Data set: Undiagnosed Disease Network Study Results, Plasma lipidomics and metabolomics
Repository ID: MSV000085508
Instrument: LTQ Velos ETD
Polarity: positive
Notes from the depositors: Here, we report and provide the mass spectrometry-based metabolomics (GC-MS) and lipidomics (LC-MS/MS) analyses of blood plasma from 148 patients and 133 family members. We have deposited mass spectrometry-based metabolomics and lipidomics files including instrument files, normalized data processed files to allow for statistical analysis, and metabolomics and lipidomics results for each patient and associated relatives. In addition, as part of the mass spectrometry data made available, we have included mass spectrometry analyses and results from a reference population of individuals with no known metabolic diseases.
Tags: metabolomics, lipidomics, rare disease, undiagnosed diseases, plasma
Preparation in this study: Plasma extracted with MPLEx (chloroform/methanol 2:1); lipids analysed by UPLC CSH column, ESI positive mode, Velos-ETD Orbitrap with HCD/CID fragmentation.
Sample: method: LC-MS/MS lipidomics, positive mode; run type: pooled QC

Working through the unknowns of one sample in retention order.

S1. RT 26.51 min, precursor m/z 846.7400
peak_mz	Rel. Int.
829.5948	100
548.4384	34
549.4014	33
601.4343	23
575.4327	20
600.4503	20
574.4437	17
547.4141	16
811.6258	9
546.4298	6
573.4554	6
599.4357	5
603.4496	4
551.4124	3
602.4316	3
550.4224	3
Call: Tentative composition C53H98NO6+. What was isolated is the M+2 isotope of that ion.

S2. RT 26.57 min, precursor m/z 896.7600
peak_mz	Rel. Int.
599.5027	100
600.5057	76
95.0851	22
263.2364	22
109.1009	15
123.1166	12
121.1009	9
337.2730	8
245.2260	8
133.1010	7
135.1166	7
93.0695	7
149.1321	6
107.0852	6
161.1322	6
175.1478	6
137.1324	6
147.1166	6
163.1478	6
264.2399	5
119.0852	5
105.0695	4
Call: Tentative composition C57H102NO6+.
Fragment ions: 93.0695 = C7H9+; 95.0851 = C7H11+; 107.0852 = C8H11+; 109.1009 = C8H13+; 119.0852 = C9H11+; 121.1009 = C9H13+; 123.1166 = C9H15+; 133.1010 = C10H13+; 135.1166 = C10H15+; 137.1324 = C10H17+; 147.1166 = C11H15+; 149.1321 = C11H17+; 161.1322 = C12H17+; 163.1478 = C12H19+; 175.1478 = C13H19+; 245.2260 = C18H29+; 263.2364 = C18H31O+; 337.2730 = C21H37O3+; 599.5027 = C39H67O4+

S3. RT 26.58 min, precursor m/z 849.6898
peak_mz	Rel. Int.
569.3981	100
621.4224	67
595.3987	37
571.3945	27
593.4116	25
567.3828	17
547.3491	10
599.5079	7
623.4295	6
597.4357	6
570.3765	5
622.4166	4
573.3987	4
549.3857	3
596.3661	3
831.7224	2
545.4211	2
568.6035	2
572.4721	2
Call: Ion formula C53H94NaO6+; adduct and structure open. A better scan would help confirm this.

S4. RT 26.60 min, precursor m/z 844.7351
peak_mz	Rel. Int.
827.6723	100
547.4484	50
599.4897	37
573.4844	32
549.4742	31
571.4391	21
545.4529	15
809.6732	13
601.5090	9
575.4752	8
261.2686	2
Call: Tentative composition C53H98NO6+. A better scan would help confirm this. Some main peaks are unassigned, so the spectrum may be mixed.

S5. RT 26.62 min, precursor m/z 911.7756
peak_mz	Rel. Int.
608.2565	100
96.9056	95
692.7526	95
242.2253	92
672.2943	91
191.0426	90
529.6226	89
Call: Tentative composition C57H103N2O6+. Another ion of the same compound would help confirm this.

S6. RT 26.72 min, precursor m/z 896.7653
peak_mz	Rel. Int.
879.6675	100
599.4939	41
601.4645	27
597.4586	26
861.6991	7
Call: Ion formula C57H102NO6+; adduct and structure open. Some main peaks are unassigned, so the spectrum may be mixed.

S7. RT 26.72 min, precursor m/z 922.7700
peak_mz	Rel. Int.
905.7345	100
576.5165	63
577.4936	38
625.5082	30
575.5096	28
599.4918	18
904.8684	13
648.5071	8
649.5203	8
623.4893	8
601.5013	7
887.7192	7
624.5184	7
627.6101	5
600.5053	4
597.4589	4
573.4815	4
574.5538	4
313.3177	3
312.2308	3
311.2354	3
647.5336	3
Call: Tentative composition C59H102NO6+. What was isolated is the M+2 isotope of that ion.

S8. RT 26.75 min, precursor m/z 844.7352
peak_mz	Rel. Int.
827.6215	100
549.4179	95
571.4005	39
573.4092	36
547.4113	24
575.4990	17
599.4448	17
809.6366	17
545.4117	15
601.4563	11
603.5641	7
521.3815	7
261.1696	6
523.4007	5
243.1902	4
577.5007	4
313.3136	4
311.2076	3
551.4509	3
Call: Ion formula C53H98NO6+; adduct and structure open. A better scan would help confirm this. Some main peaks are unassigned, so the spectrum may be mixed.

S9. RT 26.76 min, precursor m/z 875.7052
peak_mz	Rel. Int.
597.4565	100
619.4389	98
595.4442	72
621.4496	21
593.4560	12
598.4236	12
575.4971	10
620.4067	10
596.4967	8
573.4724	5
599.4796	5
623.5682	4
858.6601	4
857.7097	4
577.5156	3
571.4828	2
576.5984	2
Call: Ion formula C55H96NaO6+; adduct and structure open. A better scan would help confirm this.

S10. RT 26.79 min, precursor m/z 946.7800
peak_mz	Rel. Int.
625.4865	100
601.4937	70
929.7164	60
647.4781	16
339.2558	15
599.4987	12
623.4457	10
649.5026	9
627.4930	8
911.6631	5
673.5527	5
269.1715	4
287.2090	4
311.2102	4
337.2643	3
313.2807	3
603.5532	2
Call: Tentative composition C61H104NO6+.

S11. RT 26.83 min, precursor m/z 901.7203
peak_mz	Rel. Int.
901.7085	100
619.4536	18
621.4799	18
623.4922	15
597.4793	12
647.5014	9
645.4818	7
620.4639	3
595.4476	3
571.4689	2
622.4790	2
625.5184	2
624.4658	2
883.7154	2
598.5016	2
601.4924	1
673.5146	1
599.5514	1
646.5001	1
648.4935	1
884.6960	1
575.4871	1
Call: Tentative composition C57H98NaO6+. A better scan would help confirm this.

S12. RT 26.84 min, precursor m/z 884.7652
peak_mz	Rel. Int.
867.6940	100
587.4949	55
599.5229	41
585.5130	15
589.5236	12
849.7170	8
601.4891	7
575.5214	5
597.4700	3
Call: Ion formula C56H102NO6+; adduct and structure open.

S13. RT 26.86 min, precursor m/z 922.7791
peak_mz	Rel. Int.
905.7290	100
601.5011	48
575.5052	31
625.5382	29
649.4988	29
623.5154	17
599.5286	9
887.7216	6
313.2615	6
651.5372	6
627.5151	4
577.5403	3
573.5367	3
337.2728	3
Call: Ion formula C59H104NO6+; adduct and structure open. A better scan would help confirm this. Some main peaks are unassigned, so the spectrum may be mixed.

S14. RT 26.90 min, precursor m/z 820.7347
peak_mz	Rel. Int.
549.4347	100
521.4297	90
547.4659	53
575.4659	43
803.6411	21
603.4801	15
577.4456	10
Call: Tentative composition C51H98NO6+. Some main peaks are unassigned, so the spectrum may be mixed.

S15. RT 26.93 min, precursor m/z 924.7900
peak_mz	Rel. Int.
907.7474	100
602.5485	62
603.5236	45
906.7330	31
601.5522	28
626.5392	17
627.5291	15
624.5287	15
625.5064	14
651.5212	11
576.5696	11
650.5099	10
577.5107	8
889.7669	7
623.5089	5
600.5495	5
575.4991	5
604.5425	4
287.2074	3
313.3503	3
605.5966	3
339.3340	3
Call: Ion formula C59H104NO6+; adduct and structure open. Likely class: Glycerolipids. What was isolated is the M+2 isotope of that ion.

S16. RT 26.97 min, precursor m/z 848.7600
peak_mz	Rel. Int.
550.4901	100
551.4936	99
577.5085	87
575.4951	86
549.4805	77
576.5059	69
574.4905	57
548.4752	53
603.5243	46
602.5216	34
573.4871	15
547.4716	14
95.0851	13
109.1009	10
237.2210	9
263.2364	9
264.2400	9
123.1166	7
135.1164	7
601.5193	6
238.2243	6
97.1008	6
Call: Tentative composition C53H100NO6+. What was isolated is the M+2 isotope of that ion.

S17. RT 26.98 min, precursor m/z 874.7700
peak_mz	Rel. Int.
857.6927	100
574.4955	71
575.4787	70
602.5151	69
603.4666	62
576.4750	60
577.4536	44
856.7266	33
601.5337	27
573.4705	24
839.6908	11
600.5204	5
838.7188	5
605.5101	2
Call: Tentative composition C55H102NO6+. What was isolated is the M+2 isotope of that ion.

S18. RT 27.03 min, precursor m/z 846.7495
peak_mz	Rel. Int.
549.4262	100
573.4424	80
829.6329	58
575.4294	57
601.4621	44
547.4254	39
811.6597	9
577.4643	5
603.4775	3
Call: Ion formula C53H100NO6+; adduct and structure open. A better scan would help confirm this. Some main peaks are unassigned, so the spectrum may be mixed.

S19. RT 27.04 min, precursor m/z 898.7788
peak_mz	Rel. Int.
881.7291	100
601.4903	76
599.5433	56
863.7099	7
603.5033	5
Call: Tentative composition C57H104NO6+. Some main peaks are unassigned, so the spectrum may be mixed.

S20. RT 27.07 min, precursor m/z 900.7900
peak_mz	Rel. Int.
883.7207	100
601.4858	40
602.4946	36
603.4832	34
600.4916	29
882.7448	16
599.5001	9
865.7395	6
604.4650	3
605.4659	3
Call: Ion formula C57H104NO6+; adduct and structure open. What was isolated is the M+2 isotope of that ion.

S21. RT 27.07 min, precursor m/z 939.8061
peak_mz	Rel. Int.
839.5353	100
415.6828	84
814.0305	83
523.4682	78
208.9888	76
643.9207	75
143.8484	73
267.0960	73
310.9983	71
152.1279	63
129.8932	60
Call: Ion formula C59H107N2O6+; adduct and structure open. Another ion of the same compound would help confirm this.

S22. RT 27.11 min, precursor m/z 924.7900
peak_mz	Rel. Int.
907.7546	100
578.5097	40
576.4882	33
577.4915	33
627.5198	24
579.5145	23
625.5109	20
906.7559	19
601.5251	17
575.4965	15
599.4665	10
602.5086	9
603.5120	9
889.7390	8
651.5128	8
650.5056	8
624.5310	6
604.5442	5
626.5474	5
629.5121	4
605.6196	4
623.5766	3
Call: Ion formula C59H104NO6+; adduct and structure open. What was isolated is the M+2 isotope of that ion.
